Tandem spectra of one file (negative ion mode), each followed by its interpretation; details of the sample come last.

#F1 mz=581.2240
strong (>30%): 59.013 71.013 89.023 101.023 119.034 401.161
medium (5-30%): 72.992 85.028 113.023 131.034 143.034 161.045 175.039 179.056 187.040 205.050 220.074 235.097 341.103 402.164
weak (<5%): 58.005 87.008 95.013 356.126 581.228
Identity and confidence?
Candidate ion formulas, none certain: C29H33N4O9- 0.09. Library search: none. CE 27.5.

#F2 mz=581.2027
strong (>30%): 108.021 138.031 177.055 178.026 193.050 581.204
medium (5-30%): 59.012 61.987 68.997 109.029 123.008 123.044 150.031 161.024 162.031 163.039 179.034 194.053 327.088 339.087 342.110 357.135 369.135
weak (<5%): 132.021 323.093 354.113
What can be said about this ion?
Low-mass fragments fit 150.031 C6H4N3O2-, 138.031 C5H4N3O2-, 108.021 C4H2N3O-. No confident formula. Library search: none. CE 27.5.

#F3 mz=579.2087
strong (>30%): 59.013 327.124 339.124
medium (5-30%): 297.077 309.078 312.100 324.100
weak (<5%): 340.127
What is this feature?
Composition C28H35O13-; not identified further. CE 27.5.

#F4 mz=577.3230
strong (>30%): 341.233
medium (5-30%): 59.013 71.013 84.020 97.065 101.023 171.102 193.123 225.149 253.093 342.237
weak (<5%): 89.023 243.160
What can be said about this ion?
Candidate ion formulas, none certain: C29H45N4O8- 0.17. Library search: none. CE 27.5.

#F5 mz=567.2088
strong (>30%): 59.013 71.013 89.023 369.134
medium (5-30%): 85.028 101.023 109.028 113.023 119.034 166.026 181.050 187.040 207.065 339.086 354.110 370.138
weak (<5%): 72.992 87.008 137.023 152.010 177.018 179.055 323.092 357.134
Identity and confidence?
Low-mass fragments fit 166.026 C6H4N3O3-. Candidate ion formulas, none certain: C28H31N4O9- 0.13. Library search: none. CE 27.5.

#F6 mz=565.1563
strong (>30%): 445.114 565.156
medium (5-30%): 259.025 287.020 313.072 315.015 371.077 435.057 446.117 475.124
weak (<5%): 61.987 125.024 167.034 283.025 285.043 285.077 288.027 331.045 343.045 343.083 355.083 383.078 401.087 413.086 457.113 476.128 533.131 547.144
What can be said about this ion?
Ion C26H29O14-, likely [M-H]- of C26H30O14; structure open. CE 27.5.
Annotated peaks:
  125.024 = C6H5O3-
  259.025 = C13H7O6-
  285.077 = C16H13O5-
  313.072 = C17H13O6-
  343.083 = C18H15O7-
  355.083 = C19H15O7-
  371.077 = C19H15O8-
  383.078 = C20H15O8-
  435.057 = C19H15O12-
  445.114 = C22H21O10-
  475.124 = C23H23O11- (loss of C3H6O3)
  533.131 = C25H25O13- (loss of CH4O)
  565.156 = C26H29O14- precursor

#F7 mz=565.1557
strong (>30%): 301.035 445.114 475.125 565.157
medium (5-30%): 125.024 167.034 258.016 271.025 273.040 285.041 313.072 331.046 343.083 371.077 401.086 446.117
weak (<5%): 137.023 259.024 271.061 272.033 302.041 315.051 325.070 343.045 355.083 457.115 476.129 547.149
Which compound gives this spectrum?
Ion C26H29O14-, likely [M-H]- of C26H30O14; structure open. CE 27.5.
Annotated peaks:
  259.024 = C13H7O6-
  271.061 = C15H11O5-
  273.040 = C14H9O6-
  285.041 = C15H9O6-
  301.035 = C15H9O7-
  313.072 = C17H13O6-
  315.051 = C16H11O7-
  331.046 = C16H11O8-
  343.083 = C18H15O7-
  355.083 = C19H15O7-
  371.077 = C19H15O8-
  445.114 = C22H21O10-
  457.115 = C23H21O10-
  475.125 = C23H23O11- (loss of C3H6O3)
  565.157 = C26H29O14- precursor

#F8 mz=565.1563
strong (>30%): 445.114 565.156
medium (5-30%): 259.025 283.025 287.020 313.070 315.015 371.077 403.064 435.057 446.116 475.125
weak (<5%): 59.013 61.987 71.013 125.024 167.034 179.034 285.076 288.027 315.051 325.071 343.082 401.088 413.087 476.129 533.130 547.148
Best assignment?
Ion C26H29O14-, likely [M-H]- of C26H30O14; structure open. CE 27.5.
Annotated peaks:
  179.034 = C9H7O4-
  259.025 = C13H7O6-
  315.051 = C16H11O7-
  343.082 = C18H15O7-
  371.077 = C19H15O8-
  401.088 = C20H17O9-
  413.087 = C21H17O9-
  435.057 = C19H15O12-
  445.114 = C22H21O10-
  475.125 = C23H23O11- (loss of C3H6O3)
  533.130 = C25H25O13- (loss of CH4O)
  547.148 = C26H27O13- (loss of H2O)
  565.156 = C26H29O14- precursor

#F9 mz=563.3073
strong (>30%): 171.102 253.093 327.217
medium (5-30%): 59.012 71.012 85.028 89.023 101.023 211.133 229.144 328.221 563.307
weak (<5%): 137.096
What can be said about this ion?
Candidate ion formulas, none certain: C28H43N4O8- 0.16. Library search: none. CE 27.5.

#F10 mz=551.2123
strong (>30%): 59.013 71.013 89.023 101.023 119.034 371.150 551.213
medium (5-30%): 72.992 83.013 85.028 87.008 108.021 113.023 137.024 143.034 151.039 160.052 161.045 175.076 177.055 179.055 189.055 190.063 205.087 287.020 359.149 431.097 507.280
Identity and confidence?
Precursor loses C6H12O6 to 371.150. Low-mass fragments fit 108.021 C4H2N3O-. No confident formula. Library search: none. CE 27.5.

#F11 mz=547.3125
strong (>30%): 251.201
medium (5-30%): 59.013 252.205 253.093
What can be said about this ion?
Best ion formula, uncertain: C27H47O11-. CE 27.5.
Annotated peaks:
  251.201 = C16H27O2-
  253.093 = C9H17O8-

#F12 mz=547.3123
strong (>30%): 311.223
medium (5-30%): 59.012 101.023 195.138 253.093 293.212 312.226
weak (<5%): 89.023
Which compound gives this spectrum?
Ion C27H47O11-, likely [M-H]- of C27H48O11; structure open. CE 27.5.
Annotated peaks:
  195.138 = C12H19O2-
  253.093 = C9H17O8-
  293.212 = C18H29O3-
  311.223 = C18H31O4-

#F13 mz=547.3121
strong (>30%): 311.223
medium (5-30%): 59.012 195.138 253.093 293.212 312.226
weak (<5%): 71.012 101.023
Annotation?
Ion C27H47O11-, likely [M-H]- of C27H48O11; structure open. CE 27.5.
Annotated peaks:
  253.093 = C9H17O8-
  293.212 = C18H29O3-
  311.223 = C18H31O4-

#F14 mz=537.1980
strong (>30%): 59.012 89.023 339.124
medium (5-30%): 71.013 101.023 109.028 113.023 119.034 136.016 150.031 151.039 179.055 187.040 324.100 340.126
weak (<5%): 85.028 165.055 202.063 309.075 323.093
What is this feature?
Low-mass fragments fit 150.031 C6H4N3O2-. Candidate ion formulas, none certain: C27H29N4O8- 0.28. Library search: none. CE 27.5.

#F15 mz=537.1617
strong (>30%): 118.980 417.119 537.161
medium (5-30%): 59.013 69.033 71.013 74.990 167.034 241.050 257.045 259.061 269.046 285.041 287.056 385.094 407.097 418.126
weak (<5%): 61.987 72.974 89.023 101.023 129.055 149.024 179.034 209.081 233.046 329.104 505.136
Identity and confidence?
No confident formula. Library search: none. CE 27.5.

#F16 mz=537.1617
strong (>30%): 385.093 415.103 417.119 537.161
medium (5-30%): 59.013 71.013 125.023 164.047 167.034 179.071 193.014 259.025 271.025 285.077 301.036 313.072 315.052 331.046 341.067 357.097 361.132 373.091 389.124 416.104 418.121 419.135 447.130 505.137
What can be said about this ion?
Ion C25H29O13-, likely [M-H]- of C25H30O13; structure open. CE 27.5.
Annotated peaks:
  179.071 = C10H11O3-
  193.014 = C9H5O5-
  259.025 = C13H7O6-
  285.077 = C16H13O5-
  301.036 = C15H9O7-
  313.072 = C17H13O6-
  315.052 = C16H11O7-
  331.046 = C16H11O8-
  341.067 = C18H13O7-
  385.093 = C20H17O8-
  389.124 = C20H21O8-
  415.103 = C21H19O9-
  417.119 = C21H21O9-
  419.135 = C21H23O9-
  447.130 = C22H23O10- (loss of C3H6O3)
  505.137 = C24H25O12- (loss of CH4O)
  537.161 = C25H29O13- precursor

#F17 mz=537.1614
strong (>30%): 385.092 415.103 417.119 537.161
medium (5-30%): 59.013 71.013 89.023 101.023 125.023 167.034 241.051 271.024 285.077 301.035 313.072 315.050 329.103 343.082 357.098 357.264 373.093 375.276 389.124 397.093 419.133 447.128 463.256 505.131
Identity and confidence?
Ion C25H29O13-, likely [M-H]- of C25H30O13; structure open. CE 27.5.

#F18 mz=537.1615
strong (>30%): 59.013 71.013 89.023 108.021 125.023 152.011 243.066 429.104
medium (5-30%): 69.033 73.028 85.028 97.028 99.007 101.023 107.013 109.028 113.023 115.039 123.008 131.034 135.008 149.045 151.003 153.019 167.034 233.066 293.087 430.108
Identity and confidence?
Low-mass fragments fit 108.021 C4H2N3O-. Candidate ion formulas, none certain: C18H29N6O11S- 0.15. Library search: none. CE 27.5.

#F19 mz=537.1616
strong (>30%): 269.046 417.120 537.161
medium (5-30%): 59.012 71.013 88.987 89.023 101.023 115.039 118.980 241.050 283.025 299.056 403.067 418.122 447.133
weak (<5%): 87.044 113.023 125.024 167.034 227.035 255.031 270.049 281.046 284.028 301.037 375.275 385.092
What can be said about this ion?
No confident formula. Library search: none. CE 27.5.

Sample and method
Source given for the study: Bombax ceiba
Instrument: Q Exactive
Title: Reference metabolome of Bombax ceiba, several tissues, redundant spectra removed
